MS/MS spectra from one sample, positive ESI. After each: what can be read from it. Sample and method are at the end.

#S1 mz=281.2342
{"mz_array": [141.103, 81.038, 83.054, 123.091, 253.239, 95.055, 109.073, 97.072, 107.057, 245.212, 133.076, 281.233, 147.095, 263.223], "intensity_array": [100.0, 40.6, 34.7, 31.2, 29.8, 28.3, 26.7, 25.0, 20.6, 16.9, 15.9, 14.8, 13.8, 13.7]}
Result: Losses from the precursor: H2O to 263.223, CO to 253.239, 2 H2O to 245.212. Small ions: 141.103 C7H13N2O+. Retention 6.5 min.

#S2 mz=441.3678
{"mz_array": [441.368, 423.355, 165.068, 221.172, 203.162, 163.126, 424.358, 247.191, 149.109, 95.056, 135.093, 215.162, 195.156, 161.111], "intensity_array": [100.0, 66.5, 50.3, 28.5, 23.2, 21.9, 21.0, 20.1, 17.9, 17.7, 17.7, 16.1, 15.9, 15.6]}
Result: Losses from the precursor: H2O to 423.355. Retention 6.5 min.

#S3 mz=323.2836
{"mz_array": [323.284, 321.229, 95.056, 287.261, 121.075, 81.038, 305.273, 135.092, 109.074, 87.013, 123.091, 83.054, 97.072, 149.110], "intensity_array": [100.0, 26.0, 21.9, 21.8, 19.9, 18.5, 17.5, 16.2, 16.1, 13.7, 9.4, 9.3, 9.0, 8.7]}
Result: Losses from the precursor: 2 H2O to 287.261. Retention 6.5 min.

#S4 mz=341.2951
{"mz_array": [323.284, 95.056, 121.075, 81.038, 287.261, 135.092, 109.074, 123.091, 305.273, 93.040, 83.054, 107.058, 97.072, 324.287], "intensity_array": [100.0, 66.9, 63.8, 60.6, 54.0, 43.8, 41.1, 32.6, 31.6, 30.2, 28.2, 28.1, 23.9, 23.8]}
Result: Losses from the precursor: H2O to 323.284, 2 H2O to 305.273, 3 H2O to 287.261. Small ions: 135.092 C8H11N2+. Retention 6.5 min.

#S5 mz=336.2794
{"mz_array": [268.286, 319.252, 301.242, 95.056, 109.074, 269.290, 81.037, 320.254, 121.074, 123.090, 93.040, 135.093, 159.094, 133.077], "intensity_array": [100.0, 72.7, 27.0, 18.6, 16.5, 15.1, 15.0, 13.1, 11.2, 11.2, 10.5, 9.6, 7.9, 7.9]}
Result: Losses from the precursor: NH3 to 319.252. Retention 6.6 min.

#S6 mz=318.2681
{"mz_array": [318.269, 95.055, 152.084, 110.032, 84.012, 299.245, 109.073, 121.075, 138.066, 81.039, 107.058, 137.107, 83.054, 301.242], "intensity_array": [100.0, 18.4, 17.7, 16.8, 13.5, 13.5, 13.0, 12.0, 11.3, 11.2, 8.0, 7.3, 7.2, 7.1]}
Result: Unknown. Retention 6.6 min.

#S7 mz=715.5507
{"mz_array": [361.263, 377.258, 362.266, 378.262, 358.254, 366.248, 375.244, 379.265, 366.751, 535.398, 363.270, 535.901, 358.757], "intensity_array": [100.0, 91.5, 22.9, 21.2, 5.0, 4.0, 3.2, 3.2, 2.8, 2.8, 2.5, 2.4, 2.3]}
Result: Candidate ion formulas, none certain: C39H75N2O9+ (score 0.26, explains 84%). Retention 6.6 min.

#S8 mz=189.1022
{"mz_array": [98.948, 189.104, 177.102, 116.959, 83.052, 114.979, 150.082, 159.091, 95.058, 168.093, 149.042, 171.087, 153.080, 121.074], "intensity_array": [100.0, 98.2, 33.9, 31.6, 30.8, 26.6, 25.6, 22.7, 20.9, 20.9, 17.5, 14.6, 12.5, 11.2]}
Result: Losses from the precursor: CH2O to 159.091, 2 H2O to 153.080. Small ions: 159.091 C10H11N2+. Retention 6.7 min.

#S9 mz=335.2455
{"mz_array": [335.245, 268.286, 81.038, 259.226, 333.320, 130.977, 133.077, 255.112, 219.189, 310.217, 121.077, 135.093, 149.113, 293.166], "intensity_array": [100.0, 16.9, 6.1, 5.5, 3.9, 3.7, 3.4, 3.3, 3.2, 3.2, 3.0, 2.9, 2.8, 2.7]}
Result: Unknown. Retention 6.7 min.

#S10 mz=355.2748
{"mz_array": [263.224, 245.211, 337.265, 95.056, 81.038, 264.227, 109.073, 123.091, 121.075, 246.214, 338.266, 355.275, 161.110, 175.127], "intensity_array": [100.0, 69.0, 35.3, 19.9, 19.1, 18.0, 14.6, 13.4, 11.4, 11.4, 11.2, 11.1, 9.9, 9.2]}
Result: Small ions: 123.091 C7H11N2+. Retention 6.7 min.

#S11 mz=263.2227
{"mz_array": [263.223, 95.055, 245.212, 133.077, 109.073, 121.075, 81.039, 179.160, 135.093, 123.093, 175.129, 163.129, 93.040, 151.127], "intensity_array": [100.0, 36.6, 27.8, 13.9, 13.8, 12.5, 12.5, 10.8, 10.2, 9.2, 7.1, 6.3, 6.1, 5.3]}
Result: Small ions: 121.075 C7H9N2+. Retention 6.7 min.

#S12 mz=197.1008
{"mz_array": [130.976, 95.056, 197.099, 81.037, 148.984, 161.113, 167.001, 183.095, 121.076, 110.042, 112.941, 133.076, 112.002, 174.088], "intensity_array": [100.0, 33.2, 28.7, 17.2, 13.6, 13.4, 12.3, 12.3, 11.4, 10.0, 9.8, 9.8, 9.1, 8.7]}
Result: Unassigned. Retention 6.7 min.

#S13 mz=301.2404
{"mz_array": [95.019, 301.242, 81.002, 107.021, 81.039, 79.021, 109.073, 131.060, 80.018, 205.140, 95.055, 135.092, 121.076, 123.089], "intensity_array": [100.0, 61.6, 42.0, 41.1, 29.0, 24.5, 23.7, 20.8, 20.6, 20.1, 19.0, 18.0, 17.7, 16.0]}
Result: Small ions: 135.092 C8H11N2+. Retention 6.9 min.

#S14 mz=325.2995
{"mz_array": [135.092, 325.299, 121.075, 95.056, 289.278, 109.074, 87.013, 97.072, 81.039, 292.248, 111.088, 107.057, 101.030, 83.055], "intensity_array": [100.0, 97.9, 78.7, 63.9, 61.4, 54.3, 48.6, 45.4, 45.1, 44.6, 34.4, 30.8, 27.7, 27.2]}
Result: Losses from the precursor: 2 H2O to 289.278. Small ions: 121.075 C7H9N2+. Retention 6.9 min.

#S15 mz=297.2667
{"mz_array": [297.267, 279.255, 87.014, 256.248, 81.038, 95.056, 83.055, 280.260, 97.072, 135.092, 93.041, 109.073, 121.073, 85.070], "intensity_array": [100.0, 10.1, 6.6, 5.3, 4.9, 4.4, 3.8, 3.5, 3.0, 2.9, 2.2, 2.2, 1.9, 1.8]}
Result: Losses from the precursor: H2O to 279.255. Retention 7.0 min.

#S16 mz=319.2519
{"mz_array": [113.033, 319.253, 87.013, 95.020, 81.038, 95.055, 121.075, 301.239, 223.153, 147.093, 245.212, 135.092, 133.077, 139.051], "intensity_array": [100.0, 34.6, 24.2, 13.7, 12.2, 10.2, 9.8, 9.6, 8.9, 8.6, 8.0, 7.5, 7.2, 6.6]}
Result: Unknown. Retention 7.0 min.

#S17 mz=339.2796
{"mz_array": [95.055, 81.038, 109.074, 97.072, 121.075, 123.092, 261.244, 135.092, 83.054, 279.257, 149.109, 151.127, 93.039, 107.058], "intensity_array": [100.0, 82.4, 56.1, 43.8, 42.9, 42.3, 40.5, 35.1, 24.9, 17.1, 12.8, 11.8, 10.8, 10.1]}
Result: Losses from the precursor: C2H4O2 to 279.257. Small ions: 135.092 C8H11N2+, 123.092 C7H11N2+. Retention 7.0 min.

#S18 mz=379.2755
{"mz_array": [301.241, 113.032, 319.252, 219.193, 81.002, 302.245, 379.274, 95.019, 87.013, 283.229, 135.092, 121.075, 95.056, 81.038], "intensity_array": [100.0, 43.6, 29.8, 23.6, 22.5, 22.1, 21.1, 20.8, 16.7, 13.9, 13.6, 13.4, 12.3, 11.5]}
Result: Losses from the precursor: C2H4O2 to 319.252. Small ions: 135.092 C8H11N2+. Retention 7.0 min.

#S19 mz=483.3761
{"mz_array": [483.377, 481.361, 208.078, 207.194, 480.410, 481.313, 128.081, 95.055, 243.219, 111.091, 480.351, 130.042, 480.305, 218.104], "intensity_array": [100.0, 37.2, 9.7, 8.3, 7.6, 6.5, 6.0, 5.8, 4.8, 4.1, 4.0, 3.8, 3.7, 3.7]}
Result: Small ions: 128.081 C5H10N3O+, 111.091 C6H11N2+. Retention 7.0 min.

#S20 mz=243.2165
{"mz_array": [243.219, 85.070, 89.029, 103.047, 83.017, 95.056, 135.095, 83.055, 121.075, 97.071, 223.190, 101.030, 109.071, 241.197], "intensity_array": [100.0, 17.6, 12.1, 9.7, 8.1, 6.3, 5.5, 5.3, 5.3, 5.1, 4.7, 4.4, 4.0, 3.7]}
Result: No annotation. Retention 7.0 min.

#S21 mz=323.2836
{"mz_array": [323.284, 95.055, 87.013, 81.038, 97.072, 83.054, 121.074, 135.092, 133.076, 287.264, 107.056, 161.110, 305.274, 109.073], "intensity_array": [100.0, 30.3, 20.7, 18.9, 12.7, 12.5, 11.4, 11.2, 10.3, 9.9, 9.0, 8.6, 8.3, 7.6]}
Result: No annotation. Retention 7.0 min.

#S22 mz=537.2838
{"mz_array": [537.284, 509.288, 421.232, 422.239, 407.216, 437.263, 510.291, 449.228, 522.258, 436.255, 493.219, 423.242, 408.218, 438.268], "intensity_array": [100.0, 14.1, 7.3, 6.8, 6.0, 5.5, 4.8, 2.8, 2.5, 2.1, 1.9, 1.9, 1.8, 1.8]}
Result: Losses from the precursor: CO to 509.288. Candidate ion formulas, none certain: C27H41N2O9+ (score 0.13, explains 90%). Retention 7.0 min.

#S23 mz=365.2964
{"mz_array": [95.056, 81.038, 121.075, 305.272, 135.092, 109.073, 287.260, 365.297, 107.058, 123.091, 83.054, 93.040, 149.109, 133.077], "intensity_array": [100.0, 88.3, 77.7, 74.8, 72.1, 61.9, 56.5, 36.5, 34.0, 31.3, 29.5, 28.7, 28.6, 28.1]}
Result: Losses from the precursor: C2H4O2 to 305.272. Small ions: 133.077 C8H9N2+, 123.091 C7H11N2+. Retention 7.1 min.

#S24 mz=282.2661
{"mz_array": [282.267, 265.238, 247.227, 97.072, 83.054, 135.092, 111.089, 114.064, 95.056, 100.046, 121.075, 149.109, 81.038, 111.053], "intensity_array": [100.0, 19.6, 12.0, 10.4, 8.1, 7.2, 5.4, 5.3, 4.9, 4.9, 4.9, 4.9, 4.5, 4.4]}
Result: Losses from the precursor: NH3 to 265.238, H2O + NH3 to 247.227. Retention 7.1 min.

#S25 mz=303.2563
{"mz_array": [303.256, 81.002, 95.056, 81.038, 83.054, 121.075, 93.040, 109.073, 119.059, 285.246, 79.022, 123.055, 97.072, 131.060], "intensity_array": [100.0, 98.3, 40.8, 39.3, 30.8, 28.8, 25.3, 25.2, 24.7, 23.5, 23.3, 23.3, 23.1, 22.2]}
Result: Unassigned. Retention 7.1 min.

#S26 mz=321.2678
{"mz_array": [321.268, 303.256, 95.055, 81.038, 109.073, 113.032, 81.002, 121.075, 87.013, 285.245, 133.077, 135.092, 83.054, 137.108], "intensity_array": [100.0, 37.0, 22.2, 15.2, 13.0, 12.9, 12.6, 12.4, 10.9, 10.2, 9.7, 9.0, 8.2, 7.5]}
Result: Losses from the precursor: H2O to 303.256, 2 H2O to 285.245. Retention 7.2 min.

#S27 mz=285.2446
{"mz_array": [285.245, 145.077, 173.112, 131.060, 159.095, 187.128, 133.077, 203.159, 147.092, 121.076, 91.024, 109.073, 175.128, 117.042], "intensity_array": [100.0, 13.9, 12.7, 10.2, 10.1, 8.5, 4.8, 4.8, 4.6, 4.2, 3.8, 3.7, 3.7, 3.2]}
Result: Unassigned. Retention 7.2 min.

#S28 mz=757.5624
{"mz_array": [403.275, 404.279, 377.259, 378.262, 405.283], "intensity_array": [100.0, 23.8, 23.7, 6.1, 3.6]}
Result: Candidate ion formulas, none certain: C39H82O11P+ (score 0.17, explains 100%); C41H77N2O10+ (score 0.09, explains 100%). Retention 7.2 min.

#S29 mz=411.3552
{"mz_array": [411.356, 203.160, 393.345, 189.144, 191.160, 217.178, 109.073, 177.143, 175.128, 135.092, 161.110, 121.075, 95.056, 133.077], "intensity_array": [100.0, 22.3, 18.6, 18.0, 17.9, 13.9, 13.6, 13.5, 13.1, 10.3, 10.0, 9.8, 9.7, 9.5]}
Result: Small ions: 135.092 C8H11N2+, 121.075 C7H9N2+. Retention 7.2 min.

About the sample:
Organism: Homo sapiens
Mass spectrometer: maXis
Material: feces on swab
Treatment: storage in 100% ethanol
Project: 20200205 FecalKit LCMS Evaluation
Tags: fecal, swabs
